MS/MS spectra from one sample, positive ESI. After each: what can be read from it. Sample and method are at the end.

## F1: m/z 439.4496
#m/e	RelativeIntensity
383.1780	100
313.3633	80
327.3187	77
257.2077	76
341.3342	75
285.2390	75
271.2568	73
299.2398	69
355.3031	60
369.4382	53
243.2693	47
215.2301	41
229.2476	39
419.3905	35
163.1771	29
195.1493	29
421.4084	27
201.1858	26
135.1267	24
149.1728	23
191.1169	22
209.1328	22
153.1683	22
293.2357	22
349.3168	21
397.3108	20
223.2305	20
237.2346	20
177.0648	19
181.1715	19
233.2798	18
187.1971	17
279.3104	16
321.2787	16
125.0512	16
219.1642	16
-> Composition C29H59O2+; not identified further. A better scan would help confirm this. Much of the strong signal is not assigned to this ion. Retention 1481 s.

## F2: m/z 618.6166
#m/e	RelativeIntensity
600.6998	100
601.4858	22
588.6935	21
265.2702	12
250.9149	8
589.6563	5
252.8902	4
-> Composition C41H80NO2+; not identified further. A better scan would help confirm this. Much of the strong signal is not assigned to this ion. Retention 1484 s.

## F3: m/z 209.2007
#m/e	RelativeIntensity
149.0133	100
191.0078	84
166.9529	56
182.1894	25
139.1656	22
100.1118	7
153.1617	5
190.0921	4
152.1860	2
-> Composition C13H25N2+; not identified further. A better scan would help confirm this. Much of the strong signal is not assigned to this ion. Retention 1496 s.

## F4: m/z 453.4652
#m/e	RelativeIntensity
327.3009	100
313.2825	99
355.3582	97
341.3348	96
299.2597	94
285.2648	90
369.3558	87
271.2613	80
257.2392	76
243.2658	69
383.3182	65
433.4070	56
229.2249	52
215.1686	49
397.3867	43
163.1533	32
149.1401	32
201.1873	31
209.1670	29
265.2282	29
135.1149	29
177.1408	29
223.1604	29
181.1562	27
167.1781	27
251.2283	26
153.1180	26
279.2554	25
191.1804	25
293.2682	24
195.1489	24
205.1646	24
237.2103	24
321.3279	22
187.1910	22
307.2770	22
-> Tentative composition C30H61O2+. Much of the strong signal is not assigned to this ion. Retention 1503 s.

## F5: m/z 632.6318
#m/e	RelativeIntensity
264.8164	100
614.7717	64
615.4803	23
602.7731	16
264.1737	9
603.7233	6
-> Composition C42H82NO2+; not identified further. A better scan would help confirm this. Much of the strong signal is not assigned to this ion. Retention 1506 s.

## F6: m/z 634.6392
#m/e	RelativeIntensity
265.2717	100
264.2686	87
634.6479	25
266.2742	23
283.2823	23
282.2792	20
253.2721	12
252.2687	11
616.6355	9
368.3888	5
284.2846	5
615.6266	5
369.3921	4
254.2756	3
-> Composition C42H82NO2+; not identified further. The selected precursor is its M+2 isotope peak. Retention 1514 s.

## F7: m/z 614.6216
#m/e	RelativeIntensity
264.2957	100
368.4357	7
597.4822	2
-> Composition C42H80NO+; not identified further. A better scan would help confirm this. Much of the strong signal is not assigned to this ion. Retention 1515 s.

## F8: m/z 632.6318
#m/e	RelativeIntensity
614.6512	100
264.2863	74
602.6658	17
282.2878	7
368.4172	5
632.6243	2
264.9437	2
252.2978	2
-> Composition C42H82NO2+; not identified further. This ion alone may not settle the call. Much of the strong signal is not assigned to this ion. Retention 1517 s.

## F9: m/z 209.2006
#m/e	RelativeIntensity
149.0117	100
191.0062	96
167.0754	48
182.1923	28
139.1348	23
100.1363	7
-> Composition C13H25N2+; not identified further. A better scan would help confirm this. Much of the strong signal is not assigned to this ion. Retention 1517 s.

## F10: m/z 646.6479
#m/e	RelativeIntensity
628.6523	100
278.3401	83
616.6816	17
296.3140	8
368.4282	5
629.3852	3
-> Composition C43H84NO2+; not identified further. A better scan would help confirm this. Much of the strong signal is not assigned to this ion. Retention 1522 s.

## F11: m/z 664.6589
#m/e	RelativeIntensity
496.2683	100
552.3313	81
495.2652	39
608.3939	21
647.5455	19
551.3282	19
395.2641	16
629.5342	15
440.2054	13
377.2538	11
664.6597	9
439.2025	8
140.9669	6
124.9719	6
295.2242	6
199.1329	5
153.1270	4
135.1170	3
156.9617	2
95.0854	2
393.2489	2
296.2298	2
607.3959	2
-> Tentative composition C43H86NO3+. Much of the strong signal is not assigned to this ion. Retention 1526 s.

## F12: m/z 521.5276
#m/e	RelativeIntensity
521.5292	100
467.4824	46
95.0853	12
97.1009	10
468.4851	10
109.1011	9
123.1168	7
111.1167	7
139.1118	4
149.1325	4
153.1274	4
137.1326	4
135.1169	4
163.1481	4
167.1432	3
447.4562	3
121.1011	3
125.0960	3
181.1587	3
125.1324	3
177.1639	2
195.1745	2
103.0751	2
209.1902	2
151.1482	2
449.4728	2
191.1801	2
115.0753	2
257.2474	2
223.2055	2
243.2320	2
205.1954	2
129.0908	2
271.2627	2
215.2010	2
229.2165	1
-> Tentative formulas, best first: C35H69O2+ (94% of fragment height). Assuming C35H69O2+: fragment formulas: 467.4824 C31H63O2+, 447.4562 C31H59O+, 195.1745 C13H23O+, 181.1587 C12H21O+, 177.1639 C13H21+, 167.1432 C11H19O+, 163.1481 C12H19+, 153.1274 C10H17O+, 149.1325 C11H17+, 139.1118 C9H15O+, 137.1326 C10H17+, 135.1169 C10H15+, 125.1324 C9H17+, 125.0960 C8H13O+, 123.1168 C9H15+, 121.1011 C9H13+, 111.1167 C8H15+, 109.1011 C8H13+, 103.0751 C5H11O2+, 97.1009 C7H13+, 95.0853 C7H11+. Retention 1528 s.

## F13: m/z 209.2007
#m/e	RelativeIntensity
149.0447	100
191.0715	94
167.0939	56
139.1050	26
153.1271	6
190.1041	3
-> Composition C13H25N2+; not identified further. A better scan would help confirm this. Much of the strong signal is not assigned to this ion. Retention 1531 s.

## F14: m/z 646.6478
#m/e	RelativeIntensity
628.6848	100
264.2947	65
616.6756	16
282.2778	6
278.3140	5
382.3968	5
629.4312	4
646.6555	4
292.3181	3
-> Composition C43H84NO2+; not identified further. A better scan would help confirm this. Much of the strong signal is not assigned to this ion. Retention 1534 s.

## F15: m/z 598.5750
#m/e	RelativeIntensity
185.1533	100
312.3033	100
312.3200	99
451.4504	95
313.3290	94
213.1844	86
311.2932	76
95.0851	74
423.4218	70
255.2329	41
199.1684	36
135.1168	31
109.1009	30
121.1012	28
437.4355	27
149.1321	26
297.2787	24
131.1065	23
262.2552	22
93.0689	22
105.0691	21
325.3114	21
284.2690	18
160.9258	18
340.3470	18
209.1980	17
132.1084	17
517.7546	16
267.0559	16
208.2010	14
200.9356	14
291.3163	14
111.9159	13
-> Ion C37H76NO4+, likely [M+NH4]+ of C37H72O4; structure open. Retention 1541 s.
Fragment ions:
  451.4504 C30H59O2+
  437.4355 C29H57O2+
  311.2932 C20H39O2+
  297.2787 C19H37O2+
  213.1844 C13H25O2+
  199.1684 C12H23O2+
  185.1533 C11H21O2+
  149.1321 C11H17+
  135.1168 C10H15+
  131.1065 C7H15O2+
  121.1012 C9H13+
  109.1009 C8H13+
  105.0691 C8H9+
  95.0851 C7H11+
  93.0689 C7H9+

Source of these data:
Source: Homo sapiens
Run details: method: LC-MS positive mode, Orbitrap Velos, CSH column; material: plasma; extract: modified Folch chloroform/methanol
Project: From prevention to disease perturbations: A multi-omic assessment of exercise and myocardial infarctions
